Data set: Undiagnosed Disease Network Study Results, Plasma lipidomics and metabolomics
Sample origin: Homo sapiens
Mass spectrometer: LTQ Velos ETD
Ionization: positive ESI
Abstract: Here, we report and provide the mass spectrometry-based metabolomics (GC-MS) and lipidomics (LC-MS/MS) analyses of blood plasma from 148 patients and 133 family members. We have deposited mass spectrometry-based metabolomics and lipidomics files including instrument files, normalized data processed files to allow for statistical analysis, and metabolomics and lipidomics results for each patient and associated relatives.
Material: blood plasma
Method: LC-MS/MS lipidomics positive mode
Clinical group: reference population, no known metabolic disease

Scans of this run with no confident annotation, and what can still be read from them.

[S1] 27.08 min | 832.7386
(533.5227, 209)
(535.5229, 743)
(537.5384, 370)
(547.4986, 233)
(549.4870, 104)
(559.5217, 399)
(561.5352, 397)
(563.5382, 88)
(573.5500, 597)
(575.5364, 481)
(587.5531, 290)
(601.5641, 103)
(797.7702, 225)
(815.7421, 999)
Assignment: Tentative composition C52H98NO6+.

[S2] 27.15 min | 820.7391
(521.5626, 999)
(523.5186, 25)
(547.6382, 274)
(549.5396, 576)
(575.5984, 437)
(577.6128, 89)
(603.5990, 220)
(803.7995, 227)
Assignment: Tentative composition C51H98NO6+. This scan alone may not settle the call.

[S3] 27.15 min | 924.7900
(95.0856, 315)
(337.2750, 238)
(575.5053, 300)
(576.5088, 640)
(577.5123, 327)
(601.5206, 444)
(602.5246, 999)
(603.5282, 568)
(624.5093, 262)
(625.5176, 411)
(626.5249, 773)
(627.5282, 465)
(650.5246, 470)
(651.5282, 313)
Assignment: Tentative composition C59H104NO6+.

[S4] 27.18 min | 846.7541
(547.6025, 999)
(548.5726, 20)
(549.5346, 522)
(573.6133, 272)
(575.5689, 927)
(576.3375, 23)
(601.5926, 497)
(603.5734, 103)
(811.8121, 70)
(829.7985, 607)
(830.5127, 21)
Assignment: Tentative composition C53H100NO6+.

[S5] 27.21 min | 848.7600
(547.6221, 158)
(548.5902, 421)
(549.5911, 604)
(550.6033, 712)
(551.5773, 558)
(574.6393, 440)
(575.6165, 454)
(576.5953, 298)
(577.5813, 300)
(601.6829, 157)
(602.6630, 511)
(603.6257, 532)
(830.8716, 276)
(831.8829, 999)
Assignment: Tentative composition C53H100NO6+. The selected precursor is its M+2 isotope peak.

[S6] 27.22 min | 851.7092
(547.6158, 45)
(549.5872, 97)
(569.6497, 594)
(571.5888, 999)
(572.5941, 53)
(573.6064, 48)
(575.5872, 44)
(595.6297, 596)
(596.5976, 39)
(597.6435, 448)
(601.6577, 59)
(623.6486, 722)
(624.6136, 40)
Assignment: The ion is C53H96NaO6+. This scan alone may not settle the call.

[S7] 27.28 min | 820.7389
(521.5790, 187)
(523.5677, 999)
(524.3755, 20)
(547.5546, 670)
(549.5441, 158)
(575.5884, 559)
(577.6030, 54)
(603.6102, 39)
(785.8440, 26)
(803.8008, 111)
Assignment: The ion is C51H98NO6+. This scan alone may not settle the call.

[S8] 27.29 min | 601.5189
(93.0698, 190) (C7H9+)
(95.0855, 720) (C7H11+)
(97.1011, 207) (C7H13+)
(107.0856, 201) (C8H11+)
(109.1013, 476) (C8H13+)
(121.1014, 387) (C9H13+)
(123.1171, 274) (C9H15+)
(135.1172, 342) (C10H15+)
(137.1329, 136) (C10H17+)
(149.1329, 207) (C11H17+)
(163.1486, 130) (C12H19+)
(263.2377, 244) (C18H31O+)
(265.2534, 196) (C18H33O+)
(601.5194, 999) (C39H69O4+ precursor)
Assignment: Tentative composition C39H69O4+. (p = 0.85)

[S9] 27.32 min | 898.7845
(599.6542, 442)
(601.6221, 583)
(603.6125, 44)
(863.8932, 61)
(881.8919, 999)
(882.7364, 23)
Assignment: Tentative composition C57H104NO6+. This scan alone may not settle the call.

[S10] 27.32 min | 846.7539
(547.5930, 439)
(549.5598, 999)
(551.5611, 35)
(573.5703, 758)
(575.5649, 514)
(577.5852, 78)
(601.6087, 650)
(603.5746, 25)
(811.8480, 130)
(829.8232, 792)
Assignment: Tentative composition C53H100NO6+.

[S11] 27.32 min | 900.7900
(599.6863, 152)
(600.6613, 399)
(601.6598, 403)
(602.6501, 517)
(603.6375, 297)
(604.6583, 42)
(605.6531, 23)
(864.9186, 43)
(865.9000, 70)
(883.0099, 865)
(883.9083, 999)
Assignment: Tentative composition C57H104NO6+. The selected precursor is its M+2 isotope peak.

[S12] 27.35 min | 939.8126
(165.1271, 99) (C11H17O+)
(241.8197, 63)
(290.9339, 65)
(291.2324, 999) (C19H31O2+)
(314.1983, 85) (C16H28NO5+)
(373.0379, 71)
(457.8478, 62)
(608.9754, 64)
(671.3503, 69)
(724.2808, 68)
(733.3171, 72)
(814.2502, 69)
(860.7614, 75)
(889.4681, 75)
Assignment: Tentative composition C59H107N2O6+. This ion alone may not settle the call. (p = 0.76)

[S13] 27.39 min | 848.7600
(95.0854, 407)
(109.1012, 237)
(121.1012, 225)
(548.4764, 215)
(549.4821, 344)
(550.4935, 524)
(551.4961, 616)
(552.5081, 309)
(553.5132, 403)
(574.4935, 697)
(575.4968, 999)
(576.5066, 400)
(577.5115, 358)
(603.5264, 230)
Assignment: The ion is C53H100NO6+. The selected precursor is its M+2 isotope peak.

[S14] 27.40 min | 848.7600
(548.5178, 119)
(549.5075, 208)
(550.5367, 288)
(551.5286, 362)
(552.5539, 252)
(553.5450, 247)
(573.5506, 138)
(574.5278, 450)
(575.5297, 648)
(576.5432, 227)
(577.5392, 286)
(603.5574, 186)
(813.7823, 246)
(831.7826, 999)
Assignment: Tentative composition C53H100NO6+. The selected precursor is its M+2 isotope peak.

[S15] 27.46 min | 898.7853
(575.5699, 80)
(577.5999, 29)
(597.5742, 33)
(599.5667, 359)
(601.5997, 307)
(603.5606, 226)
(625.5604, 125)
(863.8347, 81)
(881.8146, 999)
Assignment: Tentative composition C57H104NO6+.

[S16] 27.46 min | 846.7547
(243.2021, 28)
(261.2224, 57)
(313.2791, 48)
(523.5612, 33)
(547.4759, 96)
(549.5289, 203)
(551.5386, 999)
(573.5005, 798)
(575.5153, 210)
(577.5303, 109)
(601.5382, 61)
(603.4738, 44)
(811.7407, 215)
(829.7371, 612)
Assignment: The ion is C53H100NO6+.

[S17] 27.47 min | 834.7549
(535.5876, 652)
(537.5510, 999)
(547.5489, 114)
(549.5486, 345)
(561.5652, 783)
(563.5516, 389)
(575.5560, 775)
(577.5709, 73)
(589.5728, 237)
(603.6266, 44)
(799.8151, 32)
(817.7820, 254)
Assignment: Tentative composition C52H100NO6+. This scan alone may not settle the call.

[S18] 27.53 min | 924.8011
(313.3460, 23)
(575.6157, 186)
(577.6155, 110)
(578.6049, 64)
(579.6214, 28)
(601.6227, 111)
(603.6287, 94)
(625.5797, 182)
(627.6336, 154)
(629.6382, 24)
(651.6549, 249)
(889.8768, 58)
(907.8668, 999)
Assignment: Tentative composition C59H106NO6+. Much of the strong signal is not assigned to this ion.

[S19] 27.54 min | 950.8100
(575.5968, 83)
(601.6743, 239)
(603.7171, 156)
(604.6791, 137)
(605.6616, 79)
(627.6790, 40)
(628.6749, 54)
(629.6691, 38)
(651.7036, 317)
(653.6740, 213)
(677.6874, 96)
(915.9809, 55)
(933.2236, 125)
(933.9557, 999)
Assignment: The ion is C61H106NO6+. The selected precursor is its M+2 isotope peak.

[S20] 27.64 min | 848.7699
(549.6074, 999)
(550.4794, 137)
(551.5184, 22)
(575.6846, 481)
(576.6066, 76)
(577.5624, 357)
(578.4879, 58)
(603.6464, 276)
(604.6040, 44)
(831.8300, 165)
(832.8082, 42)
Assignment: Tentative composition C53H102NO6+.

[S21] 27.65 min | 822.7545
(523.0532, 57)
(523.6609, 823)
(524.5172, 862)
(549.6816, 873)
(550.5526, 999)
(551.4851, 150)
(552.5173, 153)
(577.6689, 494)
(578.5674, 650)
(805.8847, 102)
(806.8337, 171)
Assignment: Tentative composition C51H100NO6+.

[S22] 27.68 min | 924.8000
(269.2426, 29)
(287.2467, 64)
(339.3434, 23)
(341.3651, 24)
(577.5438, 102)
(601.6039, 55)
(603.5867, 999) (C44H75+)
(605.5720, 27)
(623.5535, 169)
(625.5481, 248)
(627.5920, 135) (C39H79O5+)
(651.5928, 102) (C41H79O5+)
(889.8454, 67)
(907.8376, 880)
Assignment: Tentative composition C59H106NO6+.

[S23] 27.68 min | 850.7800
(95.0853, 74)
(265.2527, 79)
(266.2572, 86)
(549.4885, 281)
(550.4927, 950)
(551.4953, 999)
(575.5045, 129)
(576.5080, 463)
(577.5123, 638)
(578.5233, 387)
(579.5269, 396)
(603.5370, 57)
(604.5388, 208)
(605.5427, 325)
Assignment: Tentative composition C53H102NO6+. The selected precursor is its M+2 isotope peak.

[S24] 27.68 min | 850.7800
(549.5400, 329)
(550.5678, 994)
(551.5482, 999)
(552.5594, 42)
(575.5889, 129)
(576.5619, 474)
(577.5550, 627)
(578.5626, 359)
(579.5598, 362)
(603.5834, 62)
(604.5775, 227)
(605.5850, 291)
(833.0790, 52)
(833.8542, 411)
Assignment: Tentative composition C53H102NO6+. The selected precursor is its M+2 isotope peak. (p = 0.57)

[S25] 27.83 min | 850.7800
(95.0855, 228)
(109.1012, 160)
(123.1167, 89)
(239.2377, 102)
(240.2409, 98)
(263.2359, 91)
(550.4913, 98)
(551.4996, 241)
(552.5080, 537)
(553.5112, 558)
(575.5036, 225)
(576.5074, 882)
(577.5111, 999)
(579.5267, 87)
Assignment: The ion is C53H102NO6+. The selected precursor is its M+2 isotope peak.

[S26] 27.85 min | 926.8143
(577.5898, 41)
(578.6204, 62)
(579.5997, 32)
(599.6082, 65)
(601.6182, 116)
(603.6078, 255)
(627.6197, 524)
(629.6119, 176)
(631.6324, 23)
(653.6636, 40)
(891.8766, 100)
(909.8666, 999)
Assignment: The ion is C59H108NO6+. This scan alone may not settle the call. Much of the strong signal is not assigned to this ion.

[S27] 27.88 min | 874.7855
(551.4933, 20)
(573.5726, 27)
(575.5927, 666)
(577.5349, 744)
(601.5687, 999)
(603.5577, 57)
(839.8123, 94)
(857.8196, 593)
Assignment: The ion is C55H104NO6+. This scan alone may not settle the call.

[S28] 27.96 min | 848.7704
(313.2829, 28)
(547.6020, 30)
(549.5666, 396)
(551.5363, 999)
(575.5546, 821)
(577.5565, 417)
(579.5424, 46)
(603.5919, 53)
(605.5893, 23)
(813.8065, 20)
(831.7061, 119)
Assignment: The ion is C53H102NO6+. This scan alone may not settle the call.

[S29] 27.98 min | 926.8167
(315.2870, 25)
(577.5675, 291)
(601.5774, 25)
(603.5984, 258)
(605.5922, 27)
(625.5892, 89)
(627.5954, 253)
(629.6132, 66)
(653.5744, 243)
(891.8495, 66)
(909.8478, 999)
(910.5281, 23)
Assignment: Tentative composition C59H108NO6+.
